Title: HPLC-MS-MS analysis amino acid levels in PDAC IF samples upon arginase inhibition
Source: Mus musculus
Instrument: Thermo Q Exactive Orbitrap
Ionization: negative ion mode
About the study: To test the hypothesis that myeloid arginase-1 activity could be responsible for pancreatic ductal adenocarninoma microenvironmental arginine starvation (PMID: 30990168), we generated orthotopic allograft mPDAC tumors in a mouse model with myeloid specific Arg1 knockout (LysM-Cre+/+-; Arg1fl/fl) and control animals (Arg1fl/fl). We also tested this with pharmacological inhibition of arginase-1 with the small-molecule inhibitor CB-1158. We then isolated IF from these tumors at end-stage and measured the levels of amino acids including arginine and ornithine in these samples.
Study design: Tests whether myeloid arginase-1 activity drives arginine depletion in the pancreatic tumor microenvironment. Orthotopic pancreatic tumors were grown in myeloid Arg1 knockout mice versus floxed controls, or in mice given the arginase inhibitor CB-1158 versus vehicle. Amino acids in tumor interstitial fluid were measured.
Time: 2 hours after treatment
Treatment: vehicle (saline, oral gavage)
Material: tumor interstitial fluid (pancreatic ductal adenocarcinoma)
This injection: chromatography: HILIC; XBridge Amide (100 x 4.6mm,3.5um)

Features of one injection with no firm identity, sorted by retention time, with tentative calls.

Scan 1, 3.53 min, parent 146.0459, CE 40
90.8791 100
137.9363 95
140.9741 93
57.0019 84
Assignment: Ion formula probably C5H8NO4-. Some main peaks are unassigned, so the spectrum may be mixed.

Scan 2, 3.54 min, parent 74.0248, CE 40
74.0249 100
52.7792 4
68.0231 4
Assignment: The ion is C2H4NO2-. Possibly formed in the source.

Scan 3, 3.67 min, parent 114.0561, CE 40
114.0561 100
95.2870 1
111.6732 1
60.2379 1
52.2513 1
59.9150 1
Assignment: The ion is C5H8NO2-. A better scan would help confirm this.

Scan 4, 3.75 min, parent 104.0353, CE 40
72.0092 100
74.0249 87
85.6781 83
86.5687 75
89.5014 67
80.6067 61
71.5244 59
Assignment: [M-H]- of C3H7NO3, probably SERINE, NC(CO)C(=O)O. Some main peaks are unassigned, so the spectrum may be mixed.

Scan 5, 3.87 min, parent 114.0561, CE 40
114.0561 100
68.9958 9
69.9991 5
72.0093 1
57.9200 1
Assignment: The ion is C5H8NO2-.

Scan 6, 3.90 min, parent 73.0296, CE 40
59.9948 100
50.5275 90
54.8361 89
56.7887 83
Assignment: Ion formula probably C3H5O2-. Possibly formed in the source. Some main peaks are unassigned, so the spectrum may be mixed.

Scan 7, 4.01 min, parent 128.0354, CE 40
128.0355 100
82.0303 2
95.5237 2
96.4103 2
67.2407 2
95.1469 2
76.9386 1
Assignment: The ion is C5H6NO3-. A better scan would help confirm this.

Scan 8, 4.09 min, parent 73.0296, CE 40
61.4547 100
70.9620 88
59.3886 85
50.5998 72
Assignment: Ion formula probably C3H5O2-. Possibly formed in the source. Some main peaks are unassigned, so the spectrum may be mixed.

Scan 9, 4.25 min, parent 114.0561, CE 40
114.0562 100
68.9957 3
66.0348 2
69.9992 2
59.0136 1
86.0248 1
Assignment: The ion is C5H8NO2-. Class: Carboxylic acids and derivatives.
Annotated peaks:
- 59.0136 = C2H3O2- loss of C3H5N
- 66.0348 = C4H4N- loss of CH4O2
- 86.0248 = C3H4NO2- loss of C2H4
- 114.0562 = C5H8NO2- precursor

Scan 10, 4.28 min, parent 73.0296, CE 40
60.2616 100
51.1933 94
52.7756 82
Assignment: Ion formula probably C3H5O2-. Possibly formed in the source. Some main peaks are unassigned, so the spectrum may be mixed.

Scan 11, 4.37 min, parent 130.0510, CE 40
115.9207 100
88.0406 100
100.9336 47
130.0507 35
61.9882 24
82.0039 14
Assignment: Ion formula probably C5H8NO3-. The spectrum may be mixed.

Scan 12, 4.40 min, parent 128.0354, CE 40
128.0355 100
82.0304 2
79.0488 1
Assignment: The ion is C5H6NO3-. Class: Carboxylic acids and derivatives. A better scan would help confirm this.
Annotated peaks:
- 82.0304 = C4H4NO- loss of CH2O2
- 128.0355 = C5H6NO3- precursor

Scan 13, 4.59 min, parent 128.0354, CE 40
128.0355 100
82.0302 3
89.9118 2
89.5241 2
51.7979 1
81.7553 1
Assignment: Ion formula probably C5H6NO3-. A better scan would help confirm this.

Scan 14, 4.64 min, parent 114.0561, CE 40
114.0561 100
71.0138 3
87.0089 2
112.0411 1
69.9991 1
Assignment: Ion formula probably C5H8NO2-.

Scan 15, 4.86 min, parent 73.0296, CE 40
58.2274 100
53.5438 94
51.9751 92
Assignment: Ion formula probably C3H5O2-. Possibly formed in the source. Some main peaks are unassigned, so the spectrum may be mixed.

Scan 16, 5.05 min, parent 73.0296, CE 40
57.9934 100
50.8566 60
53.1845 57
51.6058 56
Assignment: Ion formula probably C3H5O2-. Possibly formed in the source. Some main peaks are unassigned, so the spectrum may be mixed.

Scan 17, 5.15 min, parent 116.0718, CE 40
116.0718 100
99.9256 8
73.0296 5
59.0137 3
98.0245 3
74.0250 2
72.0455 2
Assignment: The ion is C5H10NO2-. Class: Carboxylic acids and derivatives.
Annotated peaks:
- 59.0137 = C2H3O2- loss of C3H7N
- 72.0455 = C3H6NO- loss of C2H4O
- 73.0296 = C3H5O2- loss of C2H5N
- 74.0250 = C2H4NO2- loss of C3H6
- 116.0718 = C5H10NO2- precursor

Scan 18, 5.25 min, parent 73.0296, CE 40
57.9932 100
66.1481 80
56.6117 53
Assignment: Ion formula probably C3H5O2-. Possibly formed in the source. Some main peaks are unassigned, so the spectrum may be mixed.

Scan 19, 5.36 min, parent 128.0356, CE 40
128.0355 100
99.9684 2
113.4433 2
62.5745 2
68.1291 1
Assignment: Ion formula probably C5H6NO3-. A better scan would help confirm this.

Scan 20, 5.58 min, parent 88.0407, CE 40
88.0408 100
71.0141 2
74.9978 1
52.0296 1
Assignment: Ion formula probably C3H6NO2-.

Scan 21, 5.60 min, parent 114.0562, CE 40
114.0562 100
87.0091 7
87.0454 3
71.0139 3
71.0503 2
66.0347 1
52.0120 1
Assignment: Likely formula C5H9NO2 ([M-H]-, ion C5H8NO2-).
Annotated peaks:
- 66.0347 = C4H4N- loss of CH4O2
- 71.0139 = C3H3O2- loss of C2H5N
- 71.0503 = C4H7O- loss of HNCO
- 87.0454 = C4H7O2- loss of HCN
- 114.0562 = C5H8NO2- precursor
Possible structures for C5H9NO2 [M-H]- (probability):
- 0.12 4-methylazetidine-2-carboxylic acid, CC1CC(C(=O)O)N1
- 0.07 Proline, O=C(O)C1CCCN1
- 0.03 2-oxopentanamide, CCCC(=O)C(N)=O
- 0.03 1-hydroxyiminopentan-2-one, CCCC(=O)C=NO
- 0.03 1-hydroxyimino-3-methylbutan-2-one, CC(C)C(=O)C=NO
- 0.72 none of these

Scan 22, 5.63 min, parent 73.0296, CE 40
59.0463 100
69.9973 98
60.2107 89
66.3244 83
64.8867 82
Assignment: Ion formula probably C3H5O2-. Possibly formed in the source. Some main peaks are unassigned, so the spectrum may be mixed.

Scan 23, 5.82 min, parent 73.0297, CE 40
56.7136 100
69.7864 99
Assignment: Ion formula probably C3H5O2-. Possibly formed in the source. Some main peaks are unassigned, so the spectrum may be mixed.

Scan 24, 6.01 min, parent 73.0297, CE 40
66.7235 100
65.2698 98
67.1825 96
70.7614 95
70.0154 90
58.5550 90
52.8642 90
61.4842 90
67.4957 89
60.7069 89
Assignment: Ion formula probably C3H5O2-. Possibly formed in the source. Some main peaks are unassigned, so the spectrum may be mixed.

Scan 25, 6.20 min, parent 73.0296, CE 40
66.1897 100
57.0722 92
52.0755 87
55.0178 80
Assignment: Ion formula probably C3H5O2-. Possibly formed in the source. Some main peaks are unassigned, so the spectrum may be mixed.

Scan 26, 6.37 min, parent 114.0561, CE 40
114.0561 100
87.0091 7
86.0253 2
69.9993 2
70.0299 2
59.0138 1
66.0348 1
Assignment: The ion is C5H8NO2-.

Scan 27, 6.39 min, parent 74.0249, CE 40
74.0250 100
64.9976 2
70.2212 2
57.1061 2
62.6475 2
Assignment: The ion is C2H4NO2-. Possibly formed in the source.

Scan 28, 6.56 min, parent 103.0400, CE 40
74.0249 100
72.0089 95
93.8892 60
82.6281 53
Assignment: The ion is C4H7O3-. Some main peaks are unassigned, so the spectrum may be mixed.

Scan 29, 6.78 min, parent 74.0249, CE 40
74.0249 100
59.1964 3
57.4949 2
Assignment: The ion is C2H4NO2-. Possibly formed in the source.

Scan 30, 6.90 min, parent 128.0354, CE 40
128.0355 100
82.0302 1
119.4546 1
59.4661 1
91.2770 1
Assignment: The ion is C5H6NO3-. A better scan would help confirm this.

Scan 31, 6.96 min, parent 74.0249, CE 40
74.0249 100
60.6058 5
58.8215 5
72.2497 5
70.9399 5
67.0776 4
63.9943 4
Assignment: Ion formula probably C2H4NO2-. Possibly formed in the source.

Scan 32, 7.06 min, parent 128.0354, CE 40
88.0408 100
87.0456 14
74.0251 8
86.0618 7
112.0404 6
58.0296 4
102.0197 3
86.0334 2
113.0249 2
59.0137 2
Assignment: Ion formula probably C5H6NO3-.
Annotated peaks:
- 58.0296 = C2H4NO- loss of C3H2O2
- 74.0251 = C2H4NO2- loss of C3H2O

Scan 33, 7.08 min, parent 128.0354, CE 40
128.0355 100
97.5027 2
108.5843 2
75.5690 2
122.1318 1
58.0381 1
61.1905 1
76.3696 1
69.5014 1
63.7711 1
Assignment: The ion is C5H6NO3-. A better scan would help confirm this.

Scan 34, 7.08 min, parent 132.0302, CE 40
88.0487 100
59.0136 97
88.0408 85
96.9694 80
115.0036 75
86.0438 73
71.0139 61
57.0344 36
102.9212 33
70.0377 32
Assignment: The ion is C4H6NO4-. Class: Carboxylic acids and derivatives. The spectrum may be mixed.
Annotated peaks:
- 57.0344 = C3H5O- loss of CHNO3
- 59.0136 = C2H3O2- loss of C2H3NO2
- 71.0139 = C3H3O2- loss of CH3NO2
- 88.0408 = C3H6NO2- loss of CO2
- 115.0036 = C4H3O4- loss of NH3
